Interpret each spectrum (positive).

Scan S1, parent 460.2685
strong (>30%): 119.0857 [C9H11+]
medium (5-30%): 107.0858 [C8H11+] 120.0890 135.0804 [C9H11O+] 415.2111
Best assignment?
Ion formula probably C26H38NO6+. A better scan would help confirm this. Confidence 0.81. Retention 5.3 min.

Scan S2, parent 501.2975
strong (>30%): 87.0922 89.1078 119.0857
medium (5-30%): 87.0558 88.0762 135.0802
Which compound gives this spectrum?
Low-mass fragments fit 119.0857 C9H11+, 89.1078 C4H13N2+, 88.0762 C4H10NO+, 87.0922 C4H11N2+, 87.0558 C3H7N2O+. Formula candidates: C27H42N4O3P+ (88% of fragment height). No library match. Retention 5.4 min.

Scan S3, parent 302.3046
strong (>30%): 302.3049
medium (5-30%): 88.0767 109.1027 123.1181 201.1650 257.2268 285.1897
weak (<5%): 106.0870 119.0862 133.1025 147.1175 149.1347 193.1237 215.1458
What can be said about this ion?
Low-mass fragments fit 106.0870 C4H12NO2+, 88.0767 C4H10NO+. Formula: undetermined. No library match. Retention 5.7 min.

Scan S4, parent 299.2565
strong (>30%): 81.0711 [C6H9+] 83.0866 [C6H11+] 93.0710 [C7H9+] 95.0868 [C7H11+] 97.1022 [C7H13+] 107.0869 [C8H11+ loss of C10H24O3] 109.1027 121.1026 [C9H13+ loss of C9H22O3] 123.1181 [C9H15+ loss of C9H20O3] 283.2094
medium (5-30%): 89.0610 243.1412 281.1922 283.1741
What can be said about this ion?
Ion formula C18H35O3+; adduct and structure open. A better scan would help confirm this. Confidence 0.91. Retention 5.8 min.

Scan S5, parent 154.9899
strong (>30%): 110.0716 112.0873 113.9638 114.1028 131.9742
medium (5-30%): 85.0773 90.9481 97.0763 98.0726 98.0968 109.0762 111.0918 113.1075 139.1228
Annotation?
Reads as iron adduct ion (FeC4H7N2O+). Confidence 0.95. Retention 5.7 min.

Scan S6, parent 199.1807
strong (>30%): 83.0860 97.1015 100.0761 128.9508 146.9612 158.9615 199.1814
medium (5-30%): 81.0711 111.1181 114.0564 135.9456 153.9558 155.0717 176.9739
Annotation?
Ion formula probably C11H23N2O+. This spectrum alone may not be enough to confirm it. Retention 5.5 min.

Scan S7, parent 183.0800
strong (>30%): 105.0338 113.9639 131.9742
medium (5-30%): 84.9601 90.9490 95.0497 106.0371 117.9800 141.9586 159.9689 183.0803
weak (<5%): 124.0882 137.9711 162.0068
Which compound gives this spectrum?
Benzophenone, O=C(c1ccccc1)c1ccccc1; C13H10O, [M+H]+. No standard was run. Retention 5.6 min.

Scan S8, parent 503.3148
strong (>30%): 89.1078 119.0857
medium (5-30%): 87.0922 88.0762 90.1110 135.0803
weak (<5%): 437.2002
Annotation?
Low-mass fragments fit 119.0857 C9H11+, 89.1078 C4H13N2+, 88.0762 C4H10NO+, 87.0922 C4H11N2+. Formula candidates: C25H47N2O6S+ (79% of fragment height). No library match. Retention 5.4 min.

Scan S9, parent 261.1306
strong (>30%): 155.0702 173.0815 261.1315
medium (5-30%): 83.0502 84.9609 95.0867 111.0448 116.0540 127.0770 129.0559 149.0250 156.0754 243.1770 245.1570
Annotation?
Reads as magnesium adduct ion (MgC12H19N3O2+). Confidence 0.65. Retention 5.7 min.

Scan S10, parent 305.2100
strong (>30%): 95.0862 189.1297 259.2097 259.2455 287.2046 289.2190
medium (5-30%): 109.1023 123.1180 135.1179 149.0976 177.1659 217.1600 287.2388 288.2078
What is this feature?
Low-mass fragments fit 135.1179 C10H15+, 123.1180 C9H15+, 109.1023 C8H13+, 95.0862 C7H11+. Formula: undetermined. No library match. Retention 5.7 min.

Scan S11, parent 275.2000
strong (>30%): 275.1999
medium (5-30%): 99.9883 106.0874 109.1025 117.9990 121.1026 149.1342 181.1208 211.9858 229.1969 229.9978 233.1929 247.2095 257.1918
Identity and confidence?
Mass differences fit H2O to 257.1918, CH2O2 to 229.1969. Low-mass fragments fit 121.1026 C9H13+. Formula: undetermined. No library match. Retention 5.7 min.

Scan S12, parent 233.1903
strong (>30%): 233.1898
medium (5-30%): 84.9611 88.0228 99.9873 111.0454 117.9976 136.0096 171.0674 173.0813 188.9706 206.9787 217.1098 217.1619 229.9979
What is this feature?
Formula: undetermined. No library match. Retention 5.6 min.

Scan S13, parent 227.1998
strong (>30%): 83.0860 [C6H11+ loss of C8H16O2] 95.0860 [C7H11+ loss of C7H16O2] 107.0859 [C8H11+ loss of C6H16O2] 109.1014 [C8H13+ loss of C6H14O2] 135.0805 135.1185 191.1795 [C14H23+ loss of 2 H2O]
medium (5-30%): 81.0711 [C6H9+ loss of C8H18O2] 84.9609 121.1026 [C9H13+ loss of C5H14O2] 149.1344 151.1482 [C11H19+ loss of C3H8O2] 163.9423 169.0537
Identity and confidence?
Ion C14H27O2+, likely [M+H]+ of C14H26O2; structure open. Confidence 0.94. Retention 5.3 min.

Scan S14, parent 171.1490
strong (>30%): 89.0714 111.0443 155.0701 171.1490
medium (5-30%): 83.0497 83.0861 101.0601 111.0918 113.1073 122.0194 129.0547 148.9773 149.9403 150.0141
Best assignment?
Ion C9H19N2O+, likely [M+H]+ of C9H18N2O; structure open. Retention 5.8 min.

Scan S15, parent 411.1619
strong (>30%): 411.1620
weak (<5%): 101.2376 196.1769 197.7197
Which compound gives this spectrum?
Ion formula probably C18H28NaO9+. This ion alone may not settle the call. Retention 5.6 min.

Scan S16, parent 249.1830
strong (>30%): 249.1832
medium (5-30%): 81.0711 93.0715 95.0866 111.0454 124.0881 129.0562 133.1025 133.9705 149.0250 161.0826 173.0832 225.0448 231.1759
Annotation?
Ion formula C14H26NaO2+; adduct and structure open. This ion alone may not settle the call. Retention 5.8 min.

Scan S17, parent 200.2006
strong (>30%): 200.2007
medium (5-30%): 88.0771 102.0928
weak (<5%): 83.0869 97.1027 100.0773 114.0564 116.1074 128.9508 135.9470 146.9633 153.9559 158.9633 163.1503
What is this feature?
Ion formula C12H26NO+; adduct and structure open. A better scan would help confirm this. Retention 5.8 min.

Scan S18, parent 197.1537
strong (>30%): 81.0704 [C6H9+ loss of C6H12O2] 83.0861 [C6H11+ loss of C6H10O2] 95.0860 [C7H11+ loss of C5H10O2] 97.1015 [C7H13+ loss of C5H8O2] 100.0762 109.1013 [C8H13+ loss of C4H8O2] 112.0881 113.0838 137.0820 138.1025 141.0912 [C8H13O2+ loss of C4H8] 179.0929 179.1432 [C12H19O+ loss of H2O] 197.1532 [precursor]
Identity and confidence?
Ion formula probably C12H21O2+. Confidence 0.64. Retention 5.5 min.

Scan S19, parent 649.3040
strong (>30%): 155.0702 [C8H11O3+] 173.0807 [C8H13O4+] 217.1070 [C10H17O5+]
medium (5-30%): 111.0454 [C6H7O2+] 156.0753 437.2014 605.2837 [C28H45O14+ loss of C2H4O]
weak (<5%): 83.0506 103.9835 129.1040 303.1262 389.1849 548.1113 556.6141
What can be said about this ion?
Ion formula probably C30H49O15+. This ion alone may not settle the call. Confidence 0.75. Retention 5.4 min.

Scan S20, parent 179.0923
strong (>30%): 137.0821 [C6H9N4+ loss of C2H2O]
medium (5-30%): 91.0547 95.0608 [C5H7N2+ loss of C3H4N2O] 97.0765 [C5H9N2+ loss of C3H2N2O] 110.0716 [C5H8N3+ loss of C3H3NO] 119.0493 120.0559 [C6H6N3+ loss of C2H5NO] 121.0663 136.0868 [C7H10N3+ loss of HNCO] 138.0860 138.1040 139.0983 153.1149 179.0926 [precursor]
Identity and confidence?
Ion C8H11N4O+, likely [M+H]+ of C8H10N4O; structure open. Confidence 0.81. Retention 5.4 min.

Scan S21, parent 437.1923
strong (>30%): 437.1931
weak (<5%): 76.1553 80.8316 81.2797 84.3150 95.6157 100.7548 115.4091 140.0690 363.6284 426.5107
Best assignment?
Ion formula probably C24H30NaO6+. A better scan would help confirm this. Retention 5.8 min.

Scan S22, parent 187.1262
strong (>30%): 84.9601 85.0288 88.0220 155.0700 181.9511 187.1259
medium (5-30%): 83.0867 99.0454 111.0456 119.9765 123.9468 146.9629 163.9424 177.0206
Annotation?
Ion formula probably C9H19N2S+. This spectrum alone may not be enough to confirm it. Some main peaks are unassigned, so the spectrum may be mixed. Retention 5.7 min.

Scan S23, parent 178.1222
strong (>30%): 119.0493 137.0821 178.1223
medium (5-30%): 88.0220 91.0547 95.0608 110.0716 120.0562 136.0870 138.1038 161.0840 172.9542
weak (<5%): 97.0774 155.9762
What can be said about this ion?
Ion formula C11H16NO+; adduct and structure open. A better scan would help confirm this. Retention 5.5 min.

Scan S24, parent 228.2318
strong (>30%): 228.2319 [precursor]
medium (5-30%): 81.0711 [C6H9+ loss of C8H21NO] 95.0869 [C7H11+ loss of C7H19NO] 109.1014 [C8H13+ loss of C6H17NO]
weak (<5%): 83.0865 [C6H11+ loss of C8H19NO] 84.9606 97.1024 [C7H13+ loss of C7H17NO] 107.0867 [C8H11+ loss of C6H19NO] 135.1178 159.0096 163.9415 176.1531 177.0201 181.9530
What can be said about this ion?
Ion formula probably C14H30NO+. A better scan would help confirm this. Confidence 0.81. Retention 5.8 min.

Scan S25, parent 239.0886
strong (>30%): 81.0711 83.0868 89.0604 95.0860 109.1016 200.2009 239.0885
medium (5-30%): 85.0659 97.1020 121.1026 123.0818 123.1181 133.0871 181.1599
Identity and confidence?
Low-mass fragments fit 133.0871 C6H13O3+, 123.0818 C8H11O+, 109.1016 C8H13+, 97.1020 C7H13+, 95.0860 C7H11+, 89.0604 C4H9O2+, 85.0659 C5H9O+. Possible markers: 89.0604 (polyethylene glycol unit). Formula: undetermined. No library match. Retention 5.8 min.

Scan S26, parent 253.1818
strong (>30%): 141.0545 [C7H9O3+ loss of C8H16] 197.1172 [C11H17O3+ loss of C4H8]
medium (5-30%): 89.0610 95.0869 [C7H11+ loss of C8H14O3] 97.0297 [C5H5O2+ loss of C10H20O] 103.0756 [C5H11O2+ loss of C10H14O] 109.1023 [C8H13+ loss of C7H12O3] 179.1070 [C11H15O2+ loss of C4H10O] 195.1405 198.1206 253.1809 [precursor]
weak (<5%): 123.0451 [C7H7O2+ loss of C8H18O]
Annotation?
Ion formula probably C15H25O3+. Confidence 0.76. Retention 5.6 min.

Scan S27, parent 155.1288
strong (>30%): 110.0715 [C5H8N3+ loss of C2H7N] 113.9639 114.1028 [C5H12N3+ loss of C2H3N] 131.9742 155.1290 [precursor]
medium (5-30%): 90.9482 97.0765 [C5H9N2+ loss of C2H6N2] 98.0717 [C4H8N3+ loss of C3H7N] 98.0968 [C6H12N+ loss of CH3N3] 111.0918 [C6H11N2+ loss of CH4N2] 112.0872 [C5H10N3+ loss of C2H5N] 113.1076 [C6H13N2+ loss of CH2N2] 138.0678 138.1041 [C7H12N3+ loss of NH3]
Annotation?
Ion formula C7H15N4+; adduct and structure open. Confidence 0.98. Retention 5.5 min.

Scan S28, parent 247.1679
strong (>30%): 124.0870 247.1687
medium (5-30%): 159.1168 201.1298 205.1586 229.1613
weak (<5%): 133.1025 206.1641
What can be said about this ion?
The ion at 124.0870 would be the monomer if this is a proton-bound dimer. Mass differences fit C2H2O to 205.1586. Low-mass fragments fit 159.1168 C12H15+, 124.0870 C6H10N3+. Formula: undetermined. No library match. Retention 5.4 min.

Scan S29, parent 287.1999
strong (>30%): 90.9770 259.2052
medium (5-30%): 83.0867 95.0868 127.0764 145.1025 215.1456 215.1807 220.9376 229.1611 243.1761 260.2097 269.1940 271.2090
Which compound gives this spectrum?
Low-mass fragments fit 145.1025 C11H13+, 127.0764 C7H11O2+, 95.0868 C7H11+, 83.0867 C6H11+. Formula: undetermined. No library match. Retention 5.7 min.

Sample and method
Sample origin: Homo sapiens
Instrument: Q Exactive
Study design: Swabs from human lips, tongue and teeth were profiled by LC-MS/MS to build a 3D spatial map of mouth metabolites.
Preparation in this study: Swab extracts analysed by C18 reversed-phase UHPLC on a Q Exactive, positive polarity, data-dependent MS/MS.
Method: C18 RP-UHPLC, Q Exactive, positive mode
Material: mouth swab
Dataset: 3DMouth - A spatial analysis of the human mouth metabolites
Tags: Human, Swab, Mouth, Teeth
MassIVE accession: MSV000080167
